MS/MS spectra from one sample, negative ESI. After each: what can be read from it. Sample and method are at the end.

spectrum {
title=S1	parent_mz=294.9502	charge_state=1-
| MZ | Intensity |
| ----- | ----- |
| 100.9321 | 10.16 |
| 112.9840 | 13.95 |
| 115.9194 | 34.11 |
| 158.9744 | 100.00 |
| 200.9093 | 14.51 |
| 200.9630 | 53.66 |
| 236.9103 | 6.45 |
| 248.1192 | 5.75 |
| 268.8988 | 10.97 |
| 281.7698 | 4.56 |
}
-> Likely inorganic or metal-containing ion. Eluted at 30.2 min. Energy setting: 21.5.

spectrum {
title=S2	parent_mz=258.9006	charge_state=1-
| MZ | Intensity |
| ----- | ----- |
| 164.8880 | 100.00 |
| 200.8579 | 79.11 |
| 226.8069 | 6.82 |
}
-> Likely inorganic or metal-containing ion. This scan alone may not settle the call. The spectrum may be mixed. Eluted at 30.1 min. Energy setting: 21.5.

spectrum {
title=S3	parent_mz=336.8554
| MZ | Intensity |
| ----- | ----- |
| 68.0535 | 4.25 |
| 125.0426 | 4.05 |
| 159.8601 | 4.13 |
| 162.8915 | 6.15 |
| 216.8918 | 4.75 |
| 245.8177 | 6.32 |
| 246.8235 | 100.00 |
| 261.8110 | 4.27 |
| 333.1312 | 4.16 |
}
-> Likely inorganic or metal-containing ion. Eluted at 30.2 min. Energy setting: 21.5.

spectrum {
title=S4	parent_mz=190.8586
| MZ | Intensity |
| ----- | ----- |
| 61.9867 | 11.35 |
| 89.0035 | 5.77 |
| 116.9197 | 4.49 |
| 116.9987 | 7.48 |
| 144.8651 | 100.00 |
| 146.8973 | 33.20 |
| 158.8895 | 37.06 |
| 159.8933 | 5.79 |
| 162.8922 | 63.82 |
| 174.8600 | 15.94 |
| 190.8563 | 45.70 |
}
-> Likely inorganic or metal-containing ion. The spectrum may be mixed. Eluted at 30.2 min. Energy setting: 21.5.

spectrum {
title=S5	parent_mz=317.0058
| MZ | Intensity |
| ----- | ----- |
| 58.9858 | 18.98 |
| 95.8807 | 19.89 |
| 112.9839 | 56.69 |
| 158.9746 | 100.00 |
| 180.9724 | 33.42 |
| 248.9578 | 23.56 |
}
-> Likely inorganic or metal-containing ion. Eluted at 30.2 min. Energy setting: 21.5.

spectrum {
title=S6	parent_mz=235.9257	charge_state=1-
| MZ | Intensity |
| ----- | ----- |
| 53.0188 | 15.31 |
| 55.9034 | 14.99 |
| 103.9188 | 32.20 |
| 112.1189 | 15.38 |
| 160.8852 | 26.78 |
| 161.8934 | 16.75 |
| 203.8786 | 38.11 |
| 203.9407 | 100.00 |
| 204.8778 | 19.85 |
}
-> Likely inorganic or metal-containing ion. Eluted at 30.2 min. Energy setting: 21.5.

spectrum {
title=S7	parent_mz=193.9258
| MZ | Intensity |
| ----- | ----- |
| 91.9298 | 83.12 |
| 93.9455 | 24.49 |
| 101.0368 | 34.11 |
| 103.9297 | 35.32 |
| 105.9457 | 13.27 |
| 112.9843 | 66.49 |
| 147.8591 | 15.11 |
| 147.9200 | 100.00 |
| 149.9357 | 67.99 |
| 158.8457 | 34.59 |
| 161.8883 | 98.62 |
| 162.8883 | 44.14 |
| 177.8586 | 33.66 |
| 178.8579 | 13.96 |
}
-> Likely inorganic or metal-containing ion. The spectrum may be mixed. Eluted at 30.2 min. Energy setting: 21.5.

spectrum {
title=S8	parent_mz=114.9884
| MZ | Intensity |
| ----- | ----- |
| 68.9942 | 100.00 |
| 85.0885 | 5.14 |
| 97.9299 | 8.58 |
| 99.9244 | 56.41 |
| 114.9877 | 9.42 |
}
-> Likely inorganic or metal-containing ion. This scan alone may not settle the call. Eluted at 30.2 min. Energy setting: 21.5.

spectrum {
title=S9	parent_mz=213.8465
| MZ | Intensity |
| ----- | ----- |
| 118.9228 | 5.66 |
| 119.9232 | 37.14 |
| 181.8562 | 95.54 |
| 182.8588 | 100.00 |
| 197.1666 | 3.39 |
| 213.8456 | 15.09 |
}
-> Likely inorganic or metal-containing ion. The spectrum may be mixed. Eluted at 30.2 min. Energy setting: 21.5.

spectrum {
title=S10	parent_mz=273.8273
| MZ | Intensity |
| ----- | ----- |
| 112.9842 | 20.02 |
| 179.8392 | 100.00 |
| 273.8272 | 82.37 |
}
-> Likely inorganic or metal-containing ion. This scan alone may not settle the call. Eluted at 30.2 min. Energy setting: 21.5.

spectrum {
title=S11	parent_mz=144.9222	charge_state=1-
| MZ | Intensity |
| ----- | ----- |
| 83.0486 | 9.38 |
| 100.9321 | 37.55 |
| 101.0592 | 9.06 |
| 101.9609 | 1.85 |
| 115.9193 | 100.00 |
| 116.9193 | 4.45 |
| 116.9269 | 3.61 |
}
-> Likely inorganic or metal-containing ion. Eluted at 30.2 min. Energy setting: 21.5.

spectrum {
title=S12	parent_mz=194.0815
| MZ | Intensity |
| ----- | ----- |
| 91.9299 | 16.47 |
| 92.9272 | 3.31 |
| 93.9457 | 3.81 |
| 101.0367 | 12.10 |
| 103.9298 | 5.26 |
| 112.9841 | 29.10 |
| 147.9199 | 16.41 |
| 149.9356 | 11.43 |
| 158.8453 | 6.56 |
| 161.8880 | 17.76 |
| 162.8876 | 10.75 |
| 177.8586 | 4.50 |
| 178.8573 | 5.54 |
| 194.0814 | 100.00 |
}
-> Likely inorganic or metal-containing ion. This scan alone may not settle the call. The spectrum may be mixed. Eluted at 30.1 min. Energy setting: 21.5.

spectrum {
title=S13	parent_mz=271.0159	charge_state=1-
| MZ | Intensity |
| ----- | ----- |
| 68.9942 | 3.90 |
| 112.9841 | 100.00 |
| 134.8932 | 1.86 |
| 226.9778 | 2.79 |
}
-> Likely inorganic or metal-containing ion. Eluted at 30.1 min. Energy setting: 21.5.

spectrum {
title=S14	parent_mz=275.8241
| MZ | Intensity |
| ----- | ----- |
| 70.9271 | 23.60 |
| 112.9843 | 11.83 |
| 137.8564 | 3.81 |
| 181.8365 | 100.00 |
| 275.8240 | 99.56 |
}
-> Likely inorganic or metal-containing ion. Eluted at 30.2 min. Energy setting: 21.5.

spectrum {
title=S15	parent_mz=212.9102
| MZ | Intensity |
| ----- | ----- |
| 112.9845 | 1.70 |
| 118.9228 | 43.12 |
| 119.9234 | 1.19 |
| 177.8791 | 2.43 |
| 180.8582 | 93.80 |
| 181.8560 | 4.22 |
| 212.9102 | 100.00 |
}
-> Likely inorganic or metal-containing ion. Eluted at 30.1 min. Energy setting: 21.5.

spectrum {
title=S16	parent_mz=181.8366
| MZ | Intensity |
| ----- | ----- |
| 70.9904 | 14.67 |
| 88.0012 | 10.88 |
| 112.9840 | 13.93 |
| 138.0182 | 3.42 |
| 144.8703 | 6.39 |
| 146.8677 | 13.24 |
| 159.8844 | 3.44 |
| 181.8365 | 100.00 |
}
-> Likely inorganic or metal-containing ion. Eluted at 30.2 min. Energy setting: 21.5.

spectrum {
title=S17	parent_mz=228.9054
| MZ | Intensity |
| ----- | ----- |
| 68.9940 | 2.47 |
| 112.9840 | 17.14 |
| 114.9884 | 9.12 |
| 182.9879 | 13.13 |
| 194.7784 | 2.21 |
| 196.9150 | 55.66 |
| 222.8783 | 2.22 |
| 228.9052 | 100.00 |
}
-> Likely inorganic or metal-containing ion. Eluted at 30.1 min. Energy setting: 21.5.

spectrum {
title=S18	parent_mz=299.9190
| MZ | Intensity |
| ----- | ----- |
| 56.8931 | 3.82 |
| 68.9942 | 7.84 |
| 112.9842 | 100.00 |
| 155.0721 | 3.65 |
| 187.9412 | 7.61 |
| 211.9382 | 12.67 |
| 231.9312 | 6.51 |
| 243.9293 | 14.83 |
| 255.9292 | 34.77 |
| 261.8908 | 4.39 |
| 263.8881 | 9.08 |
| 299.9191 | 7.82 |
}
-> Likely inorganic or metal-containing ion. Eluted at 30.1 min. Energy setting: 21.5.

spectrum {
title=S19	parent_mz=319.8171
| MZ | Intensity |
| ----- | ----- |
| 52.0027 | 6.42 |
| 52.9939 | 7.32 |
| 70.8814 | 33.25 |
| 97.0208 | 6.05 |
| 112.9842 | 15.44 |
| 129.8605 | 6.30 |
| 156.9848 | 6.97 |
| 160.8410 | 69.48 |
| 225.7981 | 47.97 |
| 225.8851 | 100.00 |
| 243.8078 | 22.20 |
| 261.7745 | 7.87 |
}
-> Likely inorganic or metal-containing ion. Eluted at 30.2 min. Energy setting: 21.5.

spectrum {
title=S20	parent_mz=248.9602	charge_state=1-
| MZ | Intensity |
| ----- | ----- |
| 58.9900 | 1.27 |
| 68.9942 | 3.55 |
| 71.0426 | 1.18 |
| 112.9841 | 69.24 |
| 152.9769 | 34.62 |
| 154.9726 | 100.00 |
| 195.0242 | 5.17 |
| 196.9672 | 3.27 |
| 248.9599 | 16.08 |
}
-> Likely inorganic or metal-containing ion. Eluted at 30.2 min. Energy setting: 21.5.

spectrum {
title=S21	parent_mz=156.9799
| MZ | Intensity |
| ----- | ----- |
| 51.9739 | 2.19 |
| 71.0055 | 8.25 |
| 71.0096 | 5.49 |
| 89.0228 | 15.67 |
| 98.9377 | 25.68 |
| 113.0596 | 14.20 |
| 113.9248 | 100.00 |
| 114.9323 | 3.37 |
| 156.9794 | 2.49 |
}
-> Likely inorganic or metal-containing ion. Eluted at 30.1 min. Energy setting: 21.5.

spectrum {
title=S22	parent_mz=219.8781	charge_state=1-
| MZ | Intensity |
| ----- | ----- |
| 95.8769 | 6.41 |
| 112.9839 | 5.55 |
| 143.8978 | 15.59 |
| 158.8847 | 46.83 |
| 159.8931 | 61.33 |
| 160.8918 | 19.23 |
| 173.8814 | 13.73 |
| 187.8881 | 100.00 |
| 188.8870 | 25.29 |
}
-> Likely inorganic or metal-containing ion. Eluted at 30.1 min. Energy setting: 21.5.

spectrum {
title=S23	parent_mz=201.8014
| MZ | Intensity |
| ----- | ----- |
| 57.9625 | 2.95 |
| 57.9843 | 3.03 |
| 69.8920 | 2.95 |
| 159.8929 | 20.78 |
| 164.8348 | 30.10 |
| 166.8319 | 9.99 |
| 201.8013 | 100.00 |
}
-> Likely inorganic or metal-containing ion. Eluted at 30.2 min. Energy setting: 21.5.

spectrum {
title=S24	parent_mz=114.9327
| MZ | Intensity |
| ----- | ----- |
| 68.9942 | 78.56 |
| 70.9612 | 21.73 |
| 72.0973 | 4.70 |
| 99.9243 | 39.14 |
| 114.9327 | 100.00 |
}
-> Likely inorganic or metal-containing ion. This scan alone may not settle the call. The spectrum may be mixed. Eluted at 30.2 min. Energy setting: 21.5.

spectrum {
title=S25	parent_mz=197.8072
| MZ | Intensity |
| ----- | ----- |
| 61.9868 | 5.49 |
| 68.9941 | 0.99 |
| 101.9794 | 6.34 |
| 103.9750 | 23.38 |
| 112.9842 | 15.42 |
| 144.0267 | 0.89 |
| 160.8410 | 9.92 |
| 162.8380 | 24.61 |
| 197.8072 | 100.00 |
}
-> Likely inorganic or metal-containing ion. Eluted at 30.2 min. Energy setting: 21.5.

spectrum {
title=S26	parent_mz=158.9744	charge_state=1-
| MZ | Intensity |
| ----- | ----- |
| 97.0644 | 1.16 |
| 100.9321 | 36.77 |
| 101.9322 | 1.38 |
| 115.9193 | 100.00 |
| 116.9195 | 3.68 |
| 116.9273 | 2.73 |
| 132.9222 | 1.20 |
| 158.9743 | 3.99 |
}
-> Likely inorganic or metal-containing ion. Eluted at 30.2 min. Energy setting: 21.5.

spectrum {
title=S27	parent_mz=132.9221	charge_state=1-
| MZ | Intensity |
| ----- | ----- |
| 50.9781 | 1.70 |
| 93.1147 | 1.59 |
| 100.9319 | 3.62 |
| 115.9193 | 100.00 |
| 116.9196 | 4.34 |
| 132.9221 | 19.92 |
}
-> Likely inorganic or metal-containing ion. This scan alone may not settle the call. Eluted at 30.2 min. Energy setting: 21.5.

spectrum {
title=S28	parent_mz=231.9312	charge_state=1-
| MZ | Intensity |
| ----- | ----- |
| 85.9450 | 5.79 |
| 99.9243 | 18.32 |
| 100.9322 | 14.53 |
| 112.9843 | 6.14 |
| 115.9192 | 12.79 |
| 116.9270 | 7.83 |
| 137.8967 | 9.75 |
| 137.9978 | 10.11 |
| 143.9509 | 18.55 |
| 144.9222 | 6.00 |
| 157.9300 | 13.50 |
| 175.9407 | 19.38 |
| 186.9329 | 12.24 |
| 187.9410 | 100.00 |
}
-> Likely inorganic or metal-containing ion. Eluted at 30.2 min. Energy setting: 21.5.

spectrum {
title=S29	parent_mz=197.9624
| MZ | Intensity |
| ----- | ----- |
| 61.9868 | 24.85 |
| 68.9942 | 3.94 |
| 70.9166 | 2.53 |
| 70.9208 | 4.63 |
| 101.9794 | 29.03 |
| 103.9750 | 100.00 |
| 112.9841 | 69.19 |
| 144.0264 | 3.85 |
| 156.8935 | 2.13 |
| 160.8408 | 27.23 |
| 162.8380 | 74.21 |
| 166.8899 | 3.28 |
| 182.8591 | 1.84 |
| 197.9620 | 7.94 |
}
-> Likely inorganic or metal-containing ion. This scan alone may not settle the call. The spectrum may be mixed. Eluted at 30.2 min. Energy setting: 21.5.

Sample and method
Species: Solanum lycopersicum
Acquired on: Thermo Q Exactive Plus Orbitrap
Run details: strain: Moneymaker; method: C30 reversed phase, negative mode; material: roots; extract: isopropanol/chloroform/methanol lipid extraction; treatment: control (no waterlogging)
Dataset: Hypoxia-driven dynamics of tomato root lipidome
